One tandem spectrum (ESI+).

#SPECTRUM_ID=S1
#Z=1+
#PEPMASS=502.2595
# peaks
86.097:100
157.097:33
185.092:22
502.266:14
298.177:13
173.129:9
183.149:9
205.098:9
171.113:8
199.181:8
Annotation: Fragments with one fitting formula: 173.129 C8H17N2O2+, 171.113 C8H15N2O2+, 157.097 C7H13N2O2+, 86.097 C5H12N+. Often a marker: 86.097 (leucine or isoleucine immonium); isomers are possible. Tentative formulas, best first: C23H40N3O7S+ (score 0.12, explains 96%). Retention 287 s.

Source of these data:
Sample origin: Escherichia coli
Instrument: Q Exactive
Preparation in this study: Culture extracts and standards analysed by LC-MS on a Q Exactive, native mode or chelomics mode with post-column metal (Fe, Cu, Zn) addition.
Treatment: domoic acid
Material: culture extract
Method: chelomics
Strain: Nissle
Dataset: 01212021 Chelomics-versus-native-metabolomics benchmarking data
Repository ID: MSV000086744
